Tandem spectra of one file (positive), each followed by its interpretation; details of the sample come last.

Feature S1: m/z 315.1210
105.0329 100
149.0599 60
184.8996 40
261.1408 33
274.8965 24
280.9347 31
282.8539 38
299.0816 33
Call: Ion formula probably C16H20NaO5+. Much of the strong signal is not assigned to this ion. Eluted at 1.2 min.

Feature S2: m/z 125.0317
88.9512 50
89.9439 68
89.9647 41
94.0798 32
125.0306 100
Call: Ion formula probably C3H6N2NaO2+. This ion alone may not settle the call. Eluted at 1.2 min.

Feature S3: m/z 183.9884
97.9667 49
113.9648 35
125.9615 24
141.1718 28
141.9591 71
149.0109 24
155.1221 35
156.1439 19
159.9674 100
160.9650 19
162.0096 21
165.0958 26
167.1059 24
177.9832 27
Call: Reads as inorganic or metal-containing ion. This scan alone may not settle the call. Eluted at 1.2 min.

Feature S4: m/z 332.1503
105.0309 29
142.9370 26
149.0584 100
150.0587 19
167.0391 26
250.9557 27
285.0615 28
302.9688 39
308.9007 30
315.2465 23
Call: Ion formula probably C18H22NO5+. This scan alone may not settle the call. Much of the strong signal is not assigned to this ion. Eluted at 1.3 min.

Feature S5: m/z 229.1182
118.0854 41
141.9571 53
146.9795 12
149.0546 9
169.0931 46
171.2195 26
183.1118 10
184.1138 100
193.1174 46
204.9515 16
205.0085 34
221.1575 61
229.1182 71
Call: Composition C10H17N2O4+; not identified further. This scan alone may not settle the call. Much of the strong signal is not assigned to this ion. Eluted at 1.3 min.

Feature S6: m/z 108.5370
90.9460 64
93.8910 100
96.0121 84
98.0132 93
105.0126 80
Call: Reads as inorganic or metal-containing ion. This scan alone may not settle the call. Eluted at 1.3 min.

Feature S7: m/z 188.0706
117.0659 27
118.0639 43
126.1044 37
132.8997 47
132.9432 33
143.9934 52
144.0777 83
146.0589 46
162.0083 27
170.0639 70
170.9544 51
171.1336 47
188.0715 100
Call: Composition C11H10NO2+; not identified further. Eluted at 1.4 min.

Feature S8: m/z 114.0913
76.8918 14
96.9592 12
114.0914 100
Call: Ion formula probably C6H12NO+. This scan alone may not settle the call. Eluted at 1.4 min.

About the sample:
Organism: Homo sapiens
Instrument: maXis
Study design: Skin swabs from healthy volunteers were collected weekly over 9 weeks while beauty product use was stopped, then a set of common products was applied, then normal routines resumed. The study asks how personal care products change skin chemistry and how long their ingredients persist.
Method: C18 positive ESI, maXis Q-TOF
Material: skin swab, Arm
Treatment: personal products before study
Clinical group: healthy
Time: week 0.5
Title: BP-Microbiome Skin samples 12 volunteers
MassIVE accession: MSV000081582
